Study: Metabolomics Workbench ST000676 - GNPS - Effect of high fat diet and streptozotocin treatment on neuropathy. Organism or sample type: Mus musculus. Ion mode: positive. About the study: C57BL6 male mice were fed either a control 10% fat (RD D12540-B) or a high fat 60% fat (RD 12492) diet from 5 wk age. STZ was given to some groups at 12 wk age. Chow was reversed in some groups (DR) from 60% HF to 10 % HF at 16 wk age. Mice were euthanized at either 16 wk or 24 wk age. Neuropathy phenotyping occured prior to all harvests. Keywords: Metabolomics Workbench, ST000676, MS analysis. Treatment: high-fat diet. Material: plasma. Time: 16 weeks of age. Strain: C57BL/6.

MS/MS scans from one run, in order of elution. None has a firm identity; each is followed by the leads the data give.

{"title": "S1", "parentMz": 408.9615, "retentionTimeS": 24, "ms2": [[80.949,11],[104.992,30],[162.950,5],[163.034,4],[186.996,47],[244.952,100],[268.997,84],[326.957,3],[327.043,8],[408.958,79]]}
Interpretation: Likely salt cluster ion: C8H12O8ClNa6+.

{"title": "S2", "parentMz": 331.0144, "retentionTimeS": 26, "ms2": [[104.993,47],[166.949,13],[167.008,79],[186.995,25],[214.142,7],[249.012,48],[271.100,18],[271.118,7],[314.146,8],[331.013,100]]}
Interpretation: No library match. Candidate ion formulas, none certain: C9H7N4O10+ (score 0.15, explains 52%).

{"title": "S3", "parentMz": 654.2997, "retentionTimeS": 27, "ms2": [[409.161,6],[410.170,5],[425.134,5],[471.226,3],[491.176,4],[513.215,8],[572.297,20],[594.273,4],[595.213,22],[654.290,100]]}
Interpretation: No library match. Candidate ion formulas, none certain: C34H44N3O10+ (score 0.13, explains 91%).

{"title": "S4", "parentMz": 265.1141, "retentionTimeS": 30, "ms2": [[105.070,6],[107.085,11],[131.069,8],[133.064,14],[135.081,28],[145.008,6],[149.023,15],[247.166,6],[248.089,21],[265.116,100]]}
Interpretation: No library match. Formula: undetermined. Losses from the precursor: NH3 to 248.089. Low-mass fragments fit 107.085 C8H11+, 105.070 C8H9+.

{"title": "S5", "parentMz": 576.3260, "retentionTimeS": 34, "ms2": [[104.107,3,"C5H14NO+"],[184.073,19,"C5H15NO4P+"],[258.112,1],[396.180,1,"C16H31NO8P+"],[438.190,1,"C18H33NO9P+"],[453.167,1],[514.143,1],[540.315,2],[558.321,17,"C28H49NO8P+"],[576.327,100,"C28H51NO9P+ precursor"]]}
Interpretation: Ion C28H51NO9P+, likely [M+H]+ of C28H50NO9P; structure open. Likely class: Glycerophospholipids.

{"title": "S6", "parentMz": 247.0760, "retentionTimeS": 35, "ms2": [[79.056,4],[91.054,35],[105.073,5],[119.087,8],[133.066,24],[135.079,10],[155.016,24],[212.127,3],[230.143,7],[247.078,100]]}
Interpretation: Tentative composition C14H15O2S+.

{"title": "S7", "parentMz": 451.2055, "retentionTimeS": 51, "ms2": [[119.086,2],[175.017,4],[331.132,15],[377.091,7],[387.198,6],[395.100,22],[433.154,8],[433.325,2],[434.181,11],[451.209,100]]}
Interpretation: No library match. Formula: undetermined. Losses from the precursor: NH3 to 434.181. Low-mass fragments fit 119.086 C9H11+.

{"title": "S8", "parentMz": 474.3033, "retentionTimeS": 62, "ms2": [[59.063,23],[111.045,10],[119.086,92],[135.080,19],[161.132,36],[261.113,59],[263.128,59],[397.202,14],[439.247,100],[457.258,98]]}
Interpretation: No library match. Formula: undetermined. Low-mass fragments fit 119.086 C9H11+, 111.045 C6H7O2+.

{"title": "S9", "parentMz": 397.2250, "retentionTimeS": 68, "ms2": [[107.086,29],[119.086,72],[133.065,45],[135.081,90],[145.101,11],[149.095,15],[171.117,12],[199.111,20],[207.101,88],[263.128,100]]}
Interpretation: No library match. Formula: undetermined. Low-mass fragments fit 171.117 C13H15+, 145.101 C11H13+, 119.086 C9H11+, 107.086 C8H11+.

{"title": "S10", "parentMz": 508.2574, "retentionTimeS": 111, "ms2": [[151.111,3],[165.030,5,"C5H10O4P+"],[183.043,10],[207.172,4],[229.001,58],[367.284,4],[379.108,8,"C15H25O7P2+"],[435.169,100,"C19H33O7P2+"],[491.230,70,"C23H41O7P2+"],[508.262,9,"C23H44NO7P2+ precursor"]]}
Interpretation: Tentative composition C23H44NO7P2+.

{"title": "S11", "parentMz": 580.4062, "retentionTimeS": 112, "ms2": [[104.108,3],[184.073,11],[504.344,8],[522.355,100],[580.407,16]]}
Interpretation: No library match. Formula: undetermined.

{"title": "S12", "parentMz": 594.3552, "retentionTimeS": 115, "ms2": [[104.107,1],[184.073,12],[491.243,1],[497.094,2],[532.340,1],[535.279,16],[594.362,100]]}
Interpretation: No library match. Candidate ion formulas, none certain: C32H53NO7P+ (score 0.16, explains 87%). Low-mass fragments fit 104.107 C5H14NO+.

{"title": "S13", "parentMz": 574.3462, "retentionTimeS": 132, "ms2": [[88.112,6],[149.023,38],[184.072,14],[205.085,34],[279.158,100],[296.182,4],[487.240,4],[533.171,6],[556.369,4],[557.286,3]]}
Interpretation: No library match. Candidate ion formulas, none certain: C27H54NNaO8P+ (score 0.32, explains 82%). Low-mass fragments fit 88.112 C5H14N+.

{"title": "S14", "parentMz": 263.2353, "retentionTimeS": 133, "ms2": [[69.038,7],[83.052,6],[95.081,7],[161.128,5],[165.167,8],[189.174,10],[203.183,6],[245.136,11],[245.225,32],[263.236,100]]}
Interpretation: The ion is C18H31O+.

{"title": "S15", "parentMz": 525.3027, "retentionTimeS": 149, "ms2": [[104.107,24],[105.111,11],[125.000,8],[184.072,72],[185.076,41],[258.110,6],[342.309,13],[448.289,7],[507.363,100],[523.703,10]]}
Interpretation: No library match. Formula: undetermined. Low-mass fragments fit 104.107 C5H14NO+. Possible markers: 104.107 (choline).

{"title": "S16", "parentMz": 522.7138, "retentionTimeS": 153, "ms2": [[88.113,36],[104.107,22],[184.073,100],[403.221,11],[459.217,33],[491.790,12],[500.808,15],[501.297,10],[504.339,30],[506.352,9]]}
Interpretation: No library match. Formula: undetermined. Low-mass fragments fit 104.107 C5H14NO+, 88.113 C5H14N+. Possible markers: 104.107 (choline).

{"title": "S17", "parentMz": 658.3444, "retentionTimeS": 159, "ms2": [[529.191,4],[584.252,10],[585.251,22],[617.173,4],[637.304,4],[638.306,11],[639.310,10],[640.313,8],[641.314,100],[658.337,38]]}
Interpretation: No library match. Candidate ion formulas, none certain: C32H52NO13+ (score 0.53, explains 46%); C38H48N3O7+ (score 0.16, explains 56%). The first would be C32H48O13 as [M+NH4]+. Assuming C32H52NO13+: peaks explained: 641.314 C32H49O13+, 585.251 C28H41O13+, 529.191 C24H33O13+.

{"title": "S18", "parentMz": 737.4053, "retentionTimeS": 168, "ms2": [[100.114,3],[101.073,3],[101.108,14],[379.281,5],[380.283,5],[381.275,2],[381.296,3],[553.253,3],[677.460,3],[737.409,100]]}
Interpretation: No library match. Candidate ion formulas, none certain: C34H61N2O15+ (score 0.11, explains 47%). Low-mass fragments fit 101.108 C5H13N2+.

{"title": "S19", "parentMz": 320.3163, "retentionTimeS": 171, "ms2": [[57.074,4],[89.060,32],[107.070,100,"C4H11O3+"],[285.158,6],[303.141,2],[303.234,2],[303.287,85,"C18H39O3+"],[320.315,42,"C18H42NO3+ precursor"]]}
Interpretation: [M+NH4]+ of C18H38O3; a weak lead is 2-(2-tetradecoxyethoxy)ethanol, CCCCCCCCCCCCCCOCCOCCO or something close to it.
Possible structures for C18H38O3 [M+NH4]+ (probability): 2-(2-tetradecoxyethoxy)ethanol, CCCCCCCCCCCCCCOCCOCCO (0.62); something else (0.38)

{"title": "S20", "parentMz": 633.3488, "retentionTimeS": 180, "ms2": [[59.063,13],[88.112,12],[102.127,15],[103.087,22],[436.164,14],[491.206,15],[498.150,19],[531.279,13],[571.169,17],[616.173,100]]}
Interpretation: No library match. Formula: undetermined. Low-mass fragments fit 103.087 C4H11N2O+, 102.127 C6H16N+, 88.112 C5H14N+.

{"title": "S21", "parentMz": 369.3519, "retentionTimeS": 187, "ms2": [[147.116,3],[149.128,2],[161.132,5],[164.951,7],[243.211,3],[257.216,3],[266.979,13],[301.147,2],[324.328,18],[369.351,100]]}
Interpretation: The ion is C27H45+. A better scan would help confirm this.

{"title": "S22", "parentMz": 517.3478, "retentionTimeS": 190, "ms2": [[119.087,7,"C9H11+"],[193.046,17,"C8H10NaO4+"],[235.146,3],[237.160,2],[237.167,2],[293.137,1],[347.292,9],[433.156,3],[473.364,6],[517.349,100,"C29H50NaO6+ precursor"]]}
Interpretation: Ion C29H50NaO6+, likely [M+Na]+ of C29H50O6; structure open.
Possible structures for C29H50O6 [M+Na]+ (probability): CCCCCCCCCCCCCCCCC(O)CC1CC(O)CC2(CC3OC(=O)C=CC3O2)O1 (in silico) (0.12); something else (0.88)

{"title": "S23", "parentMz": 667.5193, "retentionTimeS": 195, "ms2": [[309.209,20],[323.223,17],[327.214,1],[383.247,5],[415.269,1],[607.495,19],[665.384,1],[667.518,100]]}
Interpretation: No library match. Candidate ion formulas, none certain: C45H67N2O2+ (score 0.11, explains 85%).

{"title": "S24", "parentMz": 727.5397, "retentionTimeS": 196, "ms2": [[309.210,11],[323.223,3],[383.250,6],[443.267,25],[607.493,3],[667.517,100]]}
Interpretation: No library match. Candidate ion formulas, none certain: C38H81O8P2+ (score 0.24, explains 96%). Losses from the precursor: C2H4O2 to 667.517.

{"title": "S25", "parentMz": 850.5248, "retentionTimeS": 196, "ms2": [[667.450,11],[791.449,17,"C41H69NaO11P+"],[850.520,100,"C44H78NNaO11P+ precursor"]]}
Interpretation: Ion C44H78NNaO11P+, likely [M+Na]+ of C44H78NO11P; structure open. Likely class: Glycerophospholipids.
Possible structures for C44H78NO11P [M+Na]+ (probability): CCCCCC=CCC1C(=CC2OC2CCCC(=O)OC(COC(=O)CCCCCCCCCCCCCCC)COP(=O)([O-])OCC[N+](C)(C)C)C(=O)CC1O (0.25); CCCCCC=CCC=CCCCCCCCC(=O)OCC(COP(=O)([O-])OCC[N+](C)(C)C)OC(=O)CC=CCC1C(O)CC(O)C1C=CC(O)CCCCC (0.07); CCCCCC=CCC=CCCCCCCCC(=O)OC(COC(=O)CC=CCC1C(O)CC(O)C1C=CC(O)CCCCC)COP(=O)([O-])OCC[N+](C)(C)C (0.06); something else (0.62)

{"title": "S26", "parentMz": 415.2106, "retentionTimeS": 201, "ms2": [[88.112,8],[119.086,71,"C9H11+"],[135.080,6,"C9H11O+"],[281.135,10],[295.192,4,"C17H27O4+"],[302.147,9],[303.147,11],[351.204,5],[355.264,13],[415.208,100,"C24H31O6+ precursor"]]}
Interpretation: Tentative composition C24H31O6+.
Possible structures (probability): CCc1ccc(C2OC3COC(c4ccc(CC)cc4)OC3C(C(O)CO)O2)cc1 as [M+H]+ (0.23); Dimethyldibenzylidene sorbitol, Cc1ccc(C2OC3COC(c4ccc(C)c(C)c4)OC3C(C(O)CO)O2)cc1C as [M+H]+ (0.13); Schizandrin, COc1cc2c(c(OC)c1OC)-c1c(cc(OC)c(OC)c1OC)CC(C)(O)C(C)C2 as [M+H-H2O]+ (0.05); Cc1cc(C)cc(C2OC3COC(c4cc(C)cc(C)c4)OC3C(C(O)CO)O2)c1 as [M+H]+ (0.03); something else (0.56)

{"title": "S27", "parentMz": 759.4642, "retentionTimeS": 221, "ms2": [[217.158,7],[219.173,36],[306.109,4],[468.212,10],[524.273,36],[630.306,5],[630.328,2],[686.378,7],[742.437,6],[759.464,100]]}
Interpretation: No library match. Candidate ion formulas, none certain: C38H67N2O13+ (score 0.14, explains 92%). Losses from the precursor: NH3 to 742.437.

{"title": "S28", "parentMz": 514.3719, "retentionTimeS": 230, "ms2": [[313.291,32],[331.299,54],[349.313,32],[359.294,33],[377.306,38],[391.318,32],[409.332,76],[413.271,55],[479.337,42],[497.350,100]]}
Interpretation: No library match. Formula: undetermined. Losses from the precursor: H2O + NH3 to 479.337.

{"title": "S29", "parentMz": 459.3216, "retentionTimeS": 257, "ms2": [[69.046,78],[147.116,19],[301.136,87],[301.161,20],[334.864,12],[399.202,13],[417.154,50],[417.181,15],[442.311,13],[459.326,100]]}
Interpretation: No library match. Formula: undetermined. Low-mass fragments fit 147.116 C11H15+.

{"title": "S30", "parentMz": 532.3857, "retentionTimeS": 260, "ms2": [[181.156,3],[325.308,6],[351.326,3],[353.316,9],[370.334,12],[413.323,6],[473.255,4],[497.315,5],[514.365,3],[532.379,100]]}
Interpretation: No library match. Formula: undetermined. Losses from the precursor: C6H10O5 to 370.334.
